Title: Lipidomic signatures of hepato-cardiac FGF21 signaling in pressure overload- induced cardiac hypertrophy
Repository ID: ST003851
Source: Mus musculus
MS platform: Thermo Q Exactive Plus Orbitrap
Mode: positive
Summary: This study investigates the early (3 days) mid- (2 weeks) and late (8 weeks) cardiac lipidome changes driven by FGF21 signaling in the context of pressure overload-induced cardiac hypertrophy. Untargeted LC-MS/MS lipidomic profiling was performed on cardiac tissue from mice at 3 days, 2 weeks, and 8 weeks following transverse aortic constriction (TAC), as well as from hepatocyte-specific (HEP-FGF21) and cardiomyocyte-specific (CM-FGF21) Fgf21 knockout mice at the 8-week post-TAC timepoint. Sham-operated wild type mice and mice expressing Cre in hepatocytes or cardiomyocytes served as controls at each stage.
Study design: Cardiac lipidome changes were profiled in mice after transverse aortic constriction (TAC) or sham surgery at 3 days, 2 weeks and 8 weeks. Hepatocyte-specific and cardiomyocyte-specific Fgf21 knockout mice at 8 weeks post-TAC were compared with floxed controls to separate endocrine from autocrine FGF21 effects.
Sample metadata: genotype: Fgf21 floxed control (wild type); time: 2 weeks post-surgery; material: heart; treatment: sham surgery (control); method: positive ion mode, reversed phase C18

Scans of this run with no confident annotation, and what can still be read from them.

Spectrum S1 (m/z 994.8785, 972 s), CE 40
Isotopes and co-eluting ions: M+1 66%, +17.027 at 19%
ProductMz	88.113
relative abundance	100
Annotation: Tentative composition C64H116NO6+. (p = 0.74)

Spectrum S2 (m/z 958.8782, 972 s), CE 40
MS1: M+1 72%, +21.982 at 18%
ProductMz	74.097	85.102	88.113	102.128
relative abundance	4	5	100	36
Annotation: Tentative composition C61H116NO6+. (p = 0.78).
Fragment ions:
- 85.102 C6H13+

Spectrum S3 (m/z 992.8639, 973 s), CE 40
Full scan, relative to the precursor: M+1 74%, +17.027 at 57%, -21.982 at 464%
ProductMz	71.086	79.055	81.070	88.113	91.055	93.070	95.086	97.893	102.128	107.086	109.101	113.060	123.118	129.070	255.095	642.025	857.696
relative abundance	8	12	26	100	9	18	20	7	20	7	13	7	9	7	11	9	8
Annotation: Tentative composition C64H114NO6+. (p = 0.74).
Fragment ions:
- 71.086 C5H11+
- 79.055 C6H7+
- 81.070 C6H9+
- 91.055 C7H7+
- 93.070 C7H9+
- 95.086 C7H11+
- 107.086 C8H11+
- 109.101 C8H13+
- 113.060 C6H9O2+
- 123.118 C9H15+
- 129.070 C10H9+

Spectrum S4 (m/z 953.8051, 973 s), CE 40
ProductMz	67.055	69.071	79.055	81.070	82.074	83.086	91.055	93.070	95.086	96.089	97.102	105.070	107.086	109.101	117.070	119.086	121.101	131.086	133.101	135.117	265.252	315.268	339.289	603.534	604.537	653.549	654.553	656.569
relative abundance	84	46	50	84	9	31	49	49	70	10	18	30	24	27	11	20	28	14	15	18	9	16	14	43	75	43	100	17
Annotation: Small ions: 135.117 C10H15+, 133.101 C10H13+, 131.086 C10H11+, 121.101 C9H13+, 119.086 C9H11+, 117.070 C9H9+, 109.101 C8H13+, 107.086 C8H11+, 105.070 C8H9+, 97.102 C7H13+, 95.086 C7H11+, 93.070 C7H9+, 91.055 C7H7+, 83.086 C6H11+, 81.070 C6H9+, 79.055 C6H7+, 69.071 C5H9+, 67.055 C5H7+. Possible markers: 91.055 (benzyl or tropylium). Formula: undetermined. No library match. The spectrum may be mixed.

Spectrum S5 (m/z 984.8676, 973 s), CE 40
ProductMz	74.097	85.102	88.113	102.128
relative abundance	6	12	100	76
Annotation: Small ions: 102.128 C6H16N+, 88.113 C5H14N+, 85.102 C6H13+, 74.097 C4H12N+. Formula: undetermined. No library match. The spectrum may be mixed.

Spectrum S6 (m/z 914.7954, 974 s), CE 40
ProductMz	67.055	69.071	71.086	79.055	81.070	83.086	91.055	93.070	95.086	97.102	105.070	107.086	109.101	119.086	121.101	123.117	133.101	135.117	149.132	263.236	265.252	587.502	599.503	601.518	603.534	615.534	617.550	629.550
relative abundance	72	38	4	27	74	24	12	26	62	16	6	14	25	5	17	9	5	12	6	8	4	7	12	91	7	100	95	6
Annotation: Small ions: 149.132 C11H17+, 135.117 C10H15+, 123.117 C9H15+, 121.101 C9H13+, 109.101 C8H13+, 107.086 C8H11+, 105.070 C8H9+, 97.102 C7H13+, 95.086 C7H11+, 93.070 C7H9+, 91.055 C7H7+, 83.086 C6H11+, 81.070 C6H9+, 79.055 C6H7+, 69.071 C5H9+, 67.055 C5H7+. Formula: undetermined. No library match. The spectrum may be mixed.

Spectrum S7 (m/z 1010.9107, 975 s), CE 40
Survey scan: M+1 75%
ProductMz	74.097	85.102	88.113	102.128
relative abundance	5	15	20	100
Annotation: Small ions: 102.128 C6H16N+, 88.113 C5H14N+, 85.102 C6H13+, 74.097 C4H12N+. Formula: undetermined. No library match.

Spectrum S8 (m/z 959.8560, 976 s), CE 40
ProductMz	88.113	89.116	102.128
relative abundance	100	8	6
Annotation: Small ions: 102.128 C6H16N+, 88.113 C5H14N+. Formula: undetermined. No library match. The spectrum may be mixed.

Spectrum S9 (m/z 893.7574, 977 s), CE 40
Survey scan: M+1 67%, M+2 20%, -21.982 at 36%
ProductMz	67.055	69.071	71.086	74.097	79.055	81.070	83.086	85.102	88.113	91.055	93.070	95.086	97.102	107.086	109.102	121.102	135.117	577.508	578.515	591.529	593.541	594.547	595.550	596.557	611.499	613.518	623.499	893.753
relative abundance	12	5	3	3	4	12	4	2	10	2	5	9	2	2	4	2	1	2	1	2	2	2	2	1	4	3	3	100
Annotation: Small ions: 135.117 C10H15+, 121.102 C9H13+, 109.102 C8H13+, 107.086 C8H11+, 97.102 C7H13+, 95.086 C7H11+, 93.070 C7H9+, 91.055 C7H7+, 88.113 C5H14N+, 85.102 C6H13+, 83.086 C6H11+, 81.070 C6H9+, 79.055 C6H7+, 74.097 C4H12N+, 71.086 C5H11+, 69.071 C5H9+, 67.055 C5H7+. Formula: undetermined. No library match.

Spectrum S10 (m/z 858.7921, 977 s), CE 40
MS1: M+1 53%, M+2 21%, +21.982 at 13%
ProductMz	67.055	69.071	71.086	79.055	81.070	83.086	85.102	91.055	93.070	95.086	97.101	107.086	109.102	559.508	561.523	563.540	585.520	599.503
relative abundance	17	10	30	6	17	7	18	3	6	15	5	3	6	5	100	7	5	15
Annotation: Tentative composition C55H104NO5+.
Fragment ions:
- 67.055 C5H7+
- 69.071 C5H9+
- 71.086 C5H11+
- 79.055 C6H7+
- 81.070 C6H9+
- 83.086 C6H11+
- 85.102 C6H13+
- 93.070 C7H9+
- 95.086 C7H11+
- 97.101 C7H13+
- 109.102 C8H13+
- 559.508 C37H67O3+
- 561.523 C37H69O3+
- 563.540 C37H71O3+

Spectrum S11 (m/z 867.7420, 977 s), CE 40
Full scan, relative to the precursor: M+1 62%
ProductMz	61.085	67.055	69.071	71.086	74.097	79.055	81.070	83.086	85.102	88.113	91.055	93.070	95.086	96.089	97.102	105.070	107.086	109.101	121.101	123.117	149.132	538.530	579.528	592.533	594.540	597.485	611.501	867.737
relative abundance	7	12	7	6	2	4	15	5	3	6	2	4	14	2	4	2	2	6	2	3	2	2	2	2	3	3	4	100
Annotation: Small ions: 149.132 C11H17+, 123.117 C9H15+, 121.101 C9H13+, 109.101 C8H13+, 107.086 C8H11+, 105.070 C8H9+, 97.102 C7H13+, 95.086 C7H11+, 93.070 C7H9+, 91.055 C7H7+, 88.113 C5H14N+, 85.102 C6H13+, 83.086 C6H11+, 81.070 C6H9+, 79.055 C6H7+, 74.097 C4H12N+, 71.086 C5H11+, 69.071 C5H9+, 67.055 C5H7+. Formula: undetermined. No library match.

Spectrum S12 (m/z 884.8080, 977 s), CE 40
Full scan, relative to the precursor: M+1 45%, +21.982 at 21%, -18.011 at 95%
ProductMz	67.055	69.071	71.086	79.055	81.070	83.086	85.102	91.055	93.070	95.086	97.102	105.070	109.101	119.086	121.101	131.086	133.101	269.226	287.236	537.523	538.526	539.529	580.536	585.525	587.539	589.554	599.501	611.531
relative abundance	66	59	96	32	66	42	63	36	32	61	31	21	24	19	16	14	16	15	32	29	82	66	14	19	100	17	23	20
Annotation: Small ions: 133.101 C10H13+, 131.086 C10H11+, 121.101 C9H13+, 119.086 C9H11+, 109.101 C8H13+, 105.070 C8H9+, 97.102 C7H13+, 95.086 C7H11+, 93.070 C7H9+, 91.055 C7H7+, 85.102 C6H13+, 83.086 C6H11+, 81.070 C6H9+, 79.055 C6H7+, 71.086 C5H11+, 69.071 C5H9+, 67.055 C5H7+. Possible markers: 91.055 (benzyl or tropylium). Formula: undetermined. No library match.

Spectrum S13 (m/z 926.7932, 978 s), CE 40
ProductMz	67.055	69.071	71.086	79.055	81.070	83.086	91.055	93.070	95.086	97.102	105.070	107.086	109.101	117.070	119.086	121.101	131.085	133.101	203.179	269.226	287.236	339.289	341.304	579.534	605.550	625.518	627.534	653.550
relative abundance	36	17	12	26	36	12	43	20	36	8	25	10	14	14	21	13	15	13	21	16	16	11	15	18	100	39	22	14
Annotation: Small ions: 133.101 C10H13+, 131.085 C10H11+, 121.101 C9H13+, 119.086 C9H11+, 117.070 C9H9+, 109.101 C8H13+, 107.086 C8H11+, 105.070 C8H9+, 97.102 C7H13+, 95.086 C7H11+, 93.070 C7H9+, 91.055 C7H7+, 83.086 C6H11+, 81.070 C6H9+, 79.055 C6H7+, 71.086 C5H11+, 69.071 C5H9+, 67.055 C5H7+. Possible markers: 91.055 (benzyl or tropylium). Formula: undetermined. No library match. The spectrum may be mixed.

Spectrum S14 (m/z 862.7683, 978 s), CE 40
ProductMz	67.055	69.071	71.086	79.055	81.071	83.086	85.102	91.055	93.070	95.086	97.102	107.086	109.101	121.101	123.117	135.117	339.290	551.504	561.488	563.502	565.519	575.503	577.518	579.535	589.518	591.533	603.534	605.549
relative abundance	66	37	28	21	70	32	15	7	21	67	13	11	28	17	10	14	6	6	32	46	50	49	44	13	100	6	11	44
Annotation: Small ions: 135.117 C10H15+, 123.117 C9H15+, 121.101 C9H13+, 109.101 C8H13+, 107.086 C8H11+, 97.102 C7H13+, 95.086 C7H11+, 93.070 C7H9+, 91.055 C7H7+, 85.102 C6H13+, 83.086 C6H11+, 81.071 C6H9+, 79.055 C6H7+, 71.086 C5H11+, 69.071 C5H9+, 67.055 C5H7+. Formula: undetermined. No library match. The spectrum may be mixed.

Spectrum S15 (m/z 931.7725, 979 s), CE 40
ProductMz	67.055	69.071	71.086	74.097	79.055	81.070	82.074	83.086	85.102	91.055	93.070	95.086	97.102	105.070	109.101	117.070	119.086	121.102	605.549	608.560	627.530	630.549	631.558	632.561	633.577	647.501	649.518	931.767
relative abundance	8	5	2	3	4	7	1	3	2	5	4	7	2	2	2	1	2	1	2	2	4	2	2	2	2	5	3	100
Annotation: Small ions: 121.102 C9H13+, 119.086 C9H11+, 117.070 C9H9+, 109.101 C8H13+, 105.070 C8H9+, 97.102 C7H13+, 95.086 C7H11+, 93.070 C7H9+, 91.055 C7H7+, 85.102 C6H13+, 83.086 C6H11+, 81.070 C6H9+, 79.055 C6H7+, 74.097 C4H12N+, 71.086 C5H11+, 69.071 C5H9+, 67.055 C5H7+. Possible markers: 91.055 (benzyl or tropylium). Formula: undetermined. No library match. The spectrum may be mixed.

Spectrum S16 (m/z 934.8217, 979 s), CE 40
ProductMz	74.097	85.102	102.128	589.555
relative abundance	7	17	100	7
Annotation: Tentative composition C61H108NO5+. (p = 0.58) The spectrum may be mixed.
Fragment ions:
- 85.102 C6H13+
- 589.555 C39H73O3+

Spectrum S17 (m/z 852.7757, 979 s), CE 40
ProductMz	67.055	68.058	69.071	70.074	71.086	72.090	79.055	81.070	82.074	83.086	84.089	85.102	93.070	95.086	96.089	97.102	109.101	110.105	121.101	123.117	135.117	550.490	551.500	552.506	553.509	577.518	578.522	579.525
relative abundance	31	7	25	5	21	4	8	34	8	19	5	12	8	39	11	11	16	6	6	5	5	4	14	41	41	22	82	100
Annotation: Small ions: 121.101 C9H13+, 109.101 C8H13+, 97.102 C7H13+, 95.086 C7H11+, 93.070 C7H9+, 85.102 C6H13+, 83.086 C6H11+, 81.070 C6H9+, 79.055 C6H7+, 71.086 C5H11+, 69.071 C5H9+, 67.055 C5H7+. Formula: undetermined. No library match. The spectrum may be mixed.

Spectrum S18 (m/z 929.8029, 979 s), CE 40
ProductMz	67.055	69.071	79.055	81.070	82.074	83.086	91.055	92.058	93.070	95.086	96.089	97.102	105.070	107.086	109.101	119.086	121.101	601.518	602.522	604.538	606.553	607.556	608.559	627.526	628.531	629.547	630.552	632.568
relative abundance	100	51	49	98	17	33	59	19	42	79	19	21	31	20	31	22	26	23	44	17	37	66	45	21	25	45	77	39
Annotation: Small ions: 121.101 C9H13+, 119.086 C9H11+, 109.101 C8H13+, 107.086 C8H11+, 105.070 C8H9+, 97.102 C7H13+, 95.086 C7H11+, 93.070 C7H9+, 91.055 C7H7+, 83.086 C6H11+, 81.070 C6H9+, 79.055 C6H7+, 69.071 C5H9+, 67.055 C5H7+. Possible markers: 91.055 (benzyl or tropylium). Formula: undetermined. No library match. The spectrum may be mixed.

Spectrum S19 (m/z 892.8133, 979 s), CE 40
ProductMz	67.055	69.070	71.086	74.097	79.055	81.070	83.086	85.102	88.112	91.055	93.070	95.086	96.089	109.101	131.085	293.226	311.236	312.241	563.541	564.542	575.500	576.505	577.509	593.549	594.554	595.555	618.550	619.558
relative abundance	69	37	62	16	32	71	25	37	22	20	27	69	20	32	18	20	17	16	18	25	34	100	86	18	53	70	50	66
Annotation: Ion formula C56H108NO6+; adduct and structure open. The selected precursor is its M+2 isotope peak. (p = 0.94) The spectrum may be mixed.
